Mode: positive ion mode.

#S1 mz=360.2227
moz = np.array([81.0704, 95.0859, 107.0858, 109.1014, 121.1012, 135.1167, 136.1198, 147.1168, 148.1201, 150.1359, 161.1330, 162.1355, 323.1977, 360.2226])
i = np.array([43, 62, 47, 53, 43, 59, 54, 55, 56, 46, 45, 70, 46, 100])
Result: Best ion formula, uncertain: C20H32NaO4+. What was isolated is the M+1 isotope of that ion. RT 5.1 min.

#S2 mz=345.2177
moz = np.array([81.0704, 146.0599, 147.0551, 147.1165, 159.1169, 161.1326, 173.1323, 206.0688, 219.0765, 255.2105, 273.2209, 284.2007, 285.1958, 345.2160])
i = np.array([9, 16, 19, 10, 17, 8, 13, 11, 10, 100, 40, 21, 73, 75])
label = ["C6H9+", "C9H8NO+", "C8H7N2O+", "C11H15+", "C12H15+", "C12H17+", "C13H17+", "C10H10N2O3+•", "C11H11N2O3+", "C19H27+ (loss of CH2N2O3)", "C19H29O+ (loss of CN2O2)", "C19H26NO+ (loss of CH3NO2)", "C18H25N2O+ (loss of C2H4O2)", "precursor"]
Result: Ion C20H29N2O3+, likely [M+H]+ of C20H28N2O3; structure open. This scan alone may not settle the call. RT 5.1 min.

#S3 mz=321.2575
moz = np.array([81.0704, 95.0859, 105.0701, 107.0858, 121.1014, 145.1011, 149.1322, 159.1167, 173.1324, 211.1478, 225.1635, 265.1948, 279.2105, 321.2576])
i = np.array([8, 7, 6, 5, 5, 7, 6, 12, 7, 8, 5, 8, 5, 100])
label = ["C6H9+", "C7H11+", "C8H9+", "C8H11+", "C9H13+", "C11H13+", "C11H17+", "C12H15+", "C13H17+", "C16H19+", "C17H21+ (loss of C7H12)", "C20H25+ (loss of C4H8)", "C21H27+ (loss of C3H6)", "precursor"]
Result: Best ion formula, uncertain: C24H33+. This scan alone may not settle the call. RT 5.1 min.
Structure candidates for C24H36O2 [M+H-2H2O]+, most likely first: CC12CCC(O)CC1=CC(O)C1C2CCC2(C)C(C3=CCCC3)CCC12 (0.26); CC#CC(C)(O)C1CCC2C3CC=C4CC(O)CCC4(C)C3CCC21C (0.05); CC12CCC(C3=CCCC3)CC1=CC(O)C1C2CCC2(C)C(O)CCC12 (0.05); C=CCC1(O)CC2C3CC=C4CC(O)CCC4(C)C3CCC2(C)C1=CC (0.03); not listed (0.61)

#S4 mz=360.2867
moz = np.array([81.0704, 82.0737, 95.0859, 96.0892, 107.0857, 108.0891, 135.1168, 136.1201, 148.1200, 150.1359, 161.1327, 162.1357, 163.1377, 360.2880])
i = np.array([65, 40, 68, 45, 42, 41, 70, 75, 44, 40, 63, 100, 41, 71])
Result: Fragments with one fitting formula: 135.1168 C10H15+, 107.0857 C8H11+, 95.0859 C7H11+, 81.0704 C6H9+. RT 5.1 min.

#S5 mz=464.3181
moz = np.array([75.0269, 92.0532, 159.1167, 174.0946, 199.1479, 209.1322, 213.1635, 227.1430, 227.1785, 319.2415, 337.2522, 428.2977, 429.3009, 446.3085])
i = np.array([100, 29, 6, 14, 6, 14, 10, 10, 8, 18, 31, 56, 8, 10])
label = ["C3H7S+", "C3H10NS+", "C12H15+", "C8H16NOS+", "C15H19+", "C16H17+", "C16H21+", "C16H19O+", "C17H23+", "C24H31+", "C24H33O+", "C27H42NOS+ (loss of 2 H2O)", "", "C27H44NO2S+ (loss of H2O)"]
Result: [M+H-H2O]+ of C27H47NO4S; best candidate, uncertain: CSCCNC(=O)CCC(C)C1CCC2C3C(O)CC4CC(O)CCC4(C)C3CC(O)C12C. Likely class: Steroids and steroid derivatives. RT 5.1 min.
Structure candidates for C27H47NO4S [M+H-H2O]+, most likely first: CSCCNC(=O)CCC(C)C1CCC2C3C(O)CC4CC(O)CCC4(C)C3CC(O)C12C (0.58); CSCCNC(=O)CCC(C)C1CCC2C3C(O)C(O)C4CC(O)CCC4(C)C3CCC12C (0.09); not listed (0.33)

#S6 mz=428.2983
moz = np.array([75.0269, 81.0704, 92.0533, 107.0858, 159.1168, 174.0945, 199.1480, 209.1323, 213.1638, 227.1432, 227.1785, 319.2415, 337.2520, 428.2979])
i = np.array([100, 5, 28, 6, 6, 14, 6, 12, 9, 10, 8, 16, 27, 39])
label = ["C3H7S+", "C6H9+", "C3H10NS+", "C8H11+", "C12H15+", "C8H16NOS+", "C15H19+", "C16H17+", "C16H21+", "C16H19O+", "", "C24H31+", "C24H33O+ (loss of C3H9NS)", "precursor"]
Result: Best ion formula, uncertain: C27H42NOS+. RT 5.1 min.
Structure candidates for C27H45NO3S [M+H-2H2O]+, most likely first: CSCCNC(=O)CCC(C)C1CCC2C3C=CC4CC(O)CCC4(C)C3CC(O)C12C (in silico) (0.19); not listed (0.81)

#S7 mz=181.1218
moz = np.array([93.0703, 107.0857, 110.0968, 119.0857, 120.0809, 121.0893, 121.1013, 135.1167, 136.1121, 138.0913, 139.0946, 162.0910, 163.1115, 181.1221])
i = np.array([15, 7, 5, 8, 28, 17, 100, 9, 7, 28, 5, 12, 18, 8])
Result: Neutral losses: H2O to 163.1115, C2H4O2 to 121.1013. Ranked ion formulas (unconfirmed): C11H17O2+, score 0.89. Under C11H17O2+: fragments: 163.1115 C11H15O+, 135.1167 C10H15+, 121.1013 C9H13+, 119.0857 C9H11+, 107.0857 C8H11+, 93.0703 C7H9+. RT 5.2 min.

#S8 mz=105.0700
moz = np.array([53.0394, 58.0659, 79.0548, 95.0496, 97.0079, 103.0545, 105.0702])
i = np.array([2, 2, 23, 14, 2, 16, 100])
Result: The ion is C8H9+. RT 5.2 min.

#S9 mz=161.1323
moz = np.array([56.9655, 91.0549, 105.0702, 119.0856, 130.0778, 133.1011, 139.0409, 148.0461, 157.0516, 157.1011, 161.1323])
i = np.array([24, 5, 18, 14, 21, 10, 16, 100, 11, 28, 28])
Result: Best ion formula, uncertain: C12H17+. Much of the strong signal is not assigned to this ion. RT 5.2 min.

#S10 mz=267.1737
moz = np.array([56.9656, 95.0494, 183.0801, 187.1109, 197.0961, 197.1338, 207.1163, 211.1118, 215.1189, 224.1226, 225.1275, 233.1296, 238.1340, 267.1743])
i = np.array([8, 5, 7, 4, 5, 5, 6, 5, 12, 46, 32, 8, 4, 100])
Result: Neutral losses: C3H6 to 225.1275, C4H8 to 211.1118. Fragments with one fitting formula: 95.0494 C6H7O+. RT 5.3 min.

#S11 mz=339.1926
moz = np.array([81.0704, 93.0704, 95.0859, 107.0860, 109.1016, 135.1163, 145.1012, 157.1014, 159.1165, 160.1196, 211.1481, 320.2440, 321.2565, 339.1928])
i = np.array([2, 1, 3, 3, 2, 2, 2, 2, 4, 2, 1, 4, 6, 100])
label = ["C6H9+", "C7H9+", "C7H11+", "C8H11+", "C8H13+", "C10H15+", "C11H13+", "C12H13+", "C12H15+", "", "C16H19+", "", "", "precursor"]
Result: Ion C20H28NaO3+, likely [M+Na]+ of C20H28O3; structure open. RT 5.3 min.

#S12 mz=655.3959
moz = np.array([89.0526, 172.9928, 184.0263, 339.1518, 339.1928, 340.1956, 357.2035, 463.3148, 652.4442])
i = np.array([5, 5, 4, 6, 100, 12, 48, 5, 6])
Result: Ranked ion formulas (unconfirmed): C38H59N2O3S2+, score 0.15. RT 5.3 min.

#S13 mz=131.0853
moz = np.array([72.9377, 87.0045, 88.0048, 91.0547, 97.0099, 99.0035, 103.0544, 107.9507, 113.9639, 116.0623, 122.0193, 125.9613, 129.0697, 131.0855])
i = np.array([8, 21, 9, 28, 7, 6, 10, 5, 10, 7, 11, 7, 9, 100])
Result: Best ion formula, uncertain: C10H11+. RT 5.3 min.

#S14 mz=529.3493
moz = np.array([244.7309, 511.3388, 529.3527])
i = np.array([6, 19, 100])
label = ["", "C30H48NaO5+ (loss of H2O)", "precursor"]
Result: Best ion formula, uncertain: C30H50NaO6+. This scan alone may not settle the call. RT 5.3 min.

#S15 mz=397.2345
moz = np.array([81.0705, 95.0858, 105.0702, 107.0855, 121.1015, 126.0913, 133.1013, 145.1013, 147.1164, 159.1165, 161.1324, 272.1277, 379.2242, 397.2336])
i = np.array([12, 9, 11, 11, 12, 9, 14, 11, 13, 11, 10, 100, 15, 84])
label = ["C6H9+", "C7H11+", "C8H9+", "C8H11+", "C9H13+", "", "C10H13+", "C11H13+", "C11H15+", "C12H15+", "C12H17+", "", "C23H32NaO3+ (loss of H2O)", "precursor"]
Result: Best ion formula, uncertain: C23H34NaO4+. Another ion of the same compound would help confirm this. RT 5.3 min.

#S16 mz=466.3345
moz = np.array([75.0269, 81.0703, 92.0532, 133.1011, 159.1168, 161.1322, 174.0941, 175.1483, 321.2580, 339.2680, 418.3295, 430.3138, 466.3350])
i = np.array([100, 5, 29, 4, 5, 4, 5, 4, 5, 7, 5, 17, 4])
label = ["C3H7S+", "C6H9+", "C3H10NS+", "C10H13+", "C12H15+", "C12H17+", "C8H16NOS+", "C13H19+", "C24H33+", "C24H35O+", "", "C27H44NOS+ (loss of 2 H2O)", "precursor"]
Result: [M+H]+ of C27H47NO3S; a weak lead is CSCCNC(=O)CCC(C)C1CCC2C3CCC4CC(O)CCC4(C)C3CC(O)C12C or something close to it. RT 5.3 min.
Structure candidates for C27H47NO3S [M+H]+, most likely first: CSCCNC(=O)CCC(C)C1CCC2C3CCC4CC(O)CCC4(C)C3CC(O)C12C (0.32); CSCCNC(=O)CCC(C)C1CCC2C3C(O)CC4CC(O)CCC4(C)C3CCC12C (0.19); not listed (0.49)

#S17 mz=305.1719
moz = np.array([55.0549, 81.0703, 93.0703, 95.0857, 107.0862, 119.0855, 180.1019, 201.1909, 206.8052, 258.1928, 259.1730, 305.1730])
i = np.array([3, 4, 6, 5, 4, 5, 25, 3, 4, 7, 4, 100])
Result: Best ion formula, uncertain: C16H26NaO4+. Another ion of the same compound would help confirm this. RT 5.4 min.

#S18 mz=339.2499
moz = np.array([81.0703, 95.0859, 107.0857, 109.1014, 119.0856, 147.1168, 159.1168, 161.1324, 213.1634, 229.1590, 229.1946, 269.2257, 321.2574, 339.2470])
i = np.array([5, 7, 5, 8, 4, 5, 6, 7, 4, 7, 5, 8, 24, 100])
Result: Fragments with one fitting formula: 119.0856 C9H11+, 109.1014 C8H13+, 107.0857 C8H11+, 95.0859 C7H11+, 81.0703 C6H9+. RT 5.4 min.

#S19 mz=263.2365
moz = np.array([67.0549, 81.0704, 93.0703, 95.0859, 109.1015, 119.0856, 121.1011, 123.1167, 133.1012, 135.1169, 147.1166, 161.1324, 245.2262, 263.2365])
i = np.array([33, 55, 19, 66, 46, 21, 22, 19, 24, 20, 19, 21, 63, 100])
label = ["C5H7+", "C6H9+", "C7H9+", "C7H11+", "C8H13+", "C9H11+", "C9H13+", "C9H15+", "C10H13+", "C10H15+", "C11H15+", "C12H17+", "C18H29+ (loss of H2O)", "precursor"]
Result: The ion is C18H31O+. RT 5.4 min.

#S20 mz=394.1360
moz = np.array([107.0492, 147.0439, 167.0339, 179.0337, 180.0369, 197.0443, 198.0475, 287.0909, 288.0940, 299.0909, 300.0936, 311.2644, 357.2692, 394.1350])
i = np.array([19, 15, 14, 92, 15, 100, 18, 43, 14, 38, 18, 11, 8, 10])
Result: [M+H]+ of C23H20O6; a weak lead is methylphelligrin A, COc1cc2c(c(O)c1Cc1ccccc1O)C(=O)CC(c1ccc(O)cc1)O2 or something close to it. Likely class: Diarylheptanoids. What was isolated is the M+1 isotope of that ion. RT 5.4 min.

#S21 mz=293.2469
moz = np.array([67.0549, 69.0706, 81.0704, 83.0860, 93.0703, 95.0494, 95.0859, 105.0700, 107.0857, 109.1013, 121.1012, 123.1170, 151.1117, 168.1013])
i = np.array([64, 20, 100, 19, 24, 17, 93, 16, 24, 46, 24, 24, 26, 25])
label = ["C5H7+", "C5H9+", "C6H9+", "C6H11+", "C7H9+", "C6H7O+", "C7H11+", "C8H9+", "C8H11+", "C8H13+", "C9H13+", "C9H15+", "C10H15O+", ""]
Result: Tentatively the lipid FA 18:3 methyl ester (C19H32O2, [M+H]+). RT 5.4 min.

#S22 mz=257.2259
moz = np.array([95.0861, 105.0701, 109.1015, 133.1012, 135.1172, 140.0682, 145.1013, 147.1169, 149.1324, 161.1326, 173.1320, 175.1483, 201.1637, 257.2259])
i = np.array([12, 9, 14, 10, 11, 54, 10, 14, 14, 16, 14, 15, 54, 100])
label = ["C7H11+", "C8H9+", "C8H13+", "C10H13+", "C10H15+", "", "C11H13+", "C11H15+", "C11H17+", "C12H17+ (loss of C7H12)", "C13H17+ (loss of C6H12)", "C13H19+ (loss of C6H10)", "C15H21+ (loss of C4H8)", "precursor"]
Result: The ion is C19H29+. This scan alone may not settle the call. RT 5.5 min.
Structure candidates, most likely first: Androstenol, CC12C=CCC1C1CCC3CC(O)CCC3(C)C1CC2 as [M+H-H2O]+ (0.28); Androstane-3,17-diol, CC12CCC3C(CCC4CC(O)CCC43C)C1CCC2O as [M+H-2H2O]+ (0.10); (5alpha)-androstan-17-one, CC12CCC3C(CCC4CCCCC43C)C1CCC2=O as [M+H-H2O]+ (0.04); not listed (0.58)

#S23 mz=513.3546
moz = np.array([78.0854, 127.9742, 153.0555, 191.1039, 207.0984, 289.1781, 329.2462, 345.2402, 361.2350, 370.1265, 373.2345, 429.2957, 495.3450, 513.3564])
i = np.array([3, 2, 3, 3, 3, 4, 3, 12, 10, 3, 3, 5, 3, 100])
label = ["", "C4O5+•", "C8H9O3+", "C10H16NaO2+", "C10H16NaO3+", "C16H26NaO3+", "C20H34NaO2+", "C20H34NaO3+", "C20H34NaO4+", "", "C21H34NaO4+", "", "C30H48NaO4+ (loss of H2O)", "precursor"]
Result: Ion C30H50NaO5+, likely [M+Na]+ of C30H50O5; structure open. RT 5.5 min.

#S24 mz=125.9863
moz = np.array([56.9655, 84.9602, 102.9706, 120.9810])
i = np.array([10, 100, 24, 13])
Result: Likely calcium adduct ion: CaC3H4NO2+. RT 5.5 min.

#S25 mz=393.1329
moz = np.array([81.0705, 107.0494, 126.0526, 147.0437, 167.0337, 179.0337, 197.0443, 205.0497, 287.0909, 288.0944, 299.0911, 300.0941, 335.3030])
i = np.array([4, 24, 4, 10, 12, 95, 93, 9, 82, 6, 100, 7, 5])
label = ["C6H9+", "C7H7O+", "", "C9H7O2+", "C8H7O4+", "C9H7O4+", "C9H9O5+", "C11H9O4+", "C16H15O5+", "", "C17H15O5+ (loss of C6H6O)", "", ""]
Result: [M+H]+ of C23H20O6; a weak lead is methylphelligrin A, COc1cc2c(c(O)c1Cc1ccccc1O)C(=O)CC(c1ccc(O)cc1)O2 or something close to it. Likely class: Diarylheptanoids. RT 5.6 min.
Structure candidates for C23H20O6 [M+H]+, most likely first: COc1cc(O)c(Cc2ccccc2O)c(O)c1C(=O)C=Cc1ccc(O)cc1 (0.17); methylphelligrin A, COc1cc2c(c(O)c1Cc1ccccc1O)C(=O)CC(c1ccc(O)cc1)O2 (0.14); Methylphelligrin B, COc1cc(O)c2c(c1Cc1ccccc1O)OC(c1ccc(O)cc1)CC2=O (0.11); COc1cc(O)c(Cc2ccccc2O)c2c1C(=O)CC(c1ccc(O)cc1)O2 (in silico) (0.10); not listed (0.48)

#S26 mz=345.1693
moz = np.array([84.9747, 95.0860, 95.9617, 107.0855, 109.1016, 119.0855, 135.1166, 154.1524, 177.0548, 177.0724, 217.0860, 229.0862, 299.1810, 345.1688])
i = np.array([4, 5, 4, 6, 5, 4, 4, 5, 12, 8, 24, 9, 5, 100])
label = ["", "C7H11+", "", "C8H11+", "C8H13+", "C9H11+", "C10H15+", "", "C10H9O3+", "", "C13H13O3+", "C14H13O3+", "", "precursor"]
Result: Ion C20H25O5+, likely [M+H]+ of C20H24O5; structure open. RT 5.6 min.

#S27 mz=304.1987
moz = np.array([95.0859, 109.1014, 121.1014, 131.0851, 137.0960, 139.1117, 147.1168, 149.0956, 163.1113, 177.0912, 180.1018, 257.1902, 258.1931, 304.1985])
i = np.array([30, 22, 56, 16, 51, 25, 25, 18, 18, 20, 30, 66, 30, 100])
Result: Fragments with one fitting formula: 147.1168 C11H15+, 139.1117 C9H15O+, 137.0960 C9H13O+, 121.1014 C9H13+, 109.1014 C8H13+, 95.0859 C7H11+. RT 5.6 min.

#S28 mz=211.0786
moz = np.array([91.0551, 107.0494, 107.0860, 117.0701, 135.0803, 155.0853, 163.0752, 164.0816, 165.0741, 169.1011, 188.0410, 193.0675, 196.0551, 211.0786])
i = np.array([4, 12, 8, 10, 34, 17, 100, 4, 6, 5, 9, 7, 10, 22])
label = ["C7H7+", "C7H7O+", "C8H11+", "C9H9+ (loss of C2H6O2S)", "C9H11O+ (loss of C2H4OS)", "", "C10H11O2+ (loss of CH4S)", "", "C10H13S+ (loss of CH2O2)", "", "", "C11H13OS+ (loss of H2O)", "C10H12O2S+•", "precursor"]
Result: Ion C11H15O2S+, likely [M+H]+ of C11H14O2S; structure open. RT 5.6 min.

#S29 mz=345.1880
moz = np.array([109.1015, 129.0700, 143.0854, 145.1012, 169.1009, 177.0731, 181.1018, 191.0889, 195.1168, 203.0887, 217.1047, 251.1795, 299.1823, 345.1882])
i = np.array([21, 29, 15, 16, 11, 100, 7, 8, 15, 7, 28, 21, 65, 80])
label = ["C8H13+", "C10H9+", "C11H11+", "C11H13+", "C13H13+", "C11H13S+", "C14H13+", "C12H15S+", "C15H15+", "C13H15S+", "C14H17S+", "C19H23+ (loss of C2H6O2S)", "C20H27S+ (loss of CH2O2)", "precursor"]
Result: Ion C21H29O2S+, likely [M+H]+ of C21H28O2S; structure open. Likely class: Prenol lipids. RT 5.6 min.

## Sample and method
Source: Rattus norvegicus
Acquired on: Q Exactive
Preparation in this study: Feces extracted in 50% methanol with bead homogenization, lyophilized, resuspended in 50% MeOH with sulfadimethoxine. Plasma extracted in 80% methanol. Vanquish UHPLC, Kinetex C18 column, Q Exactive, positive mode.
Sample: extract: methanol-water methanol-water (1:1); latitude and longitude as deposited: 42.06 N, 87.67 W; time: time point 2; material: feces; strain: Sprague Dawley; treatment: prebiotic diet (GOS and polydextrose); method: C18 reverse phase, positive mode, Q Exactive
Dataset: ONR Primary - Stool and Plasma
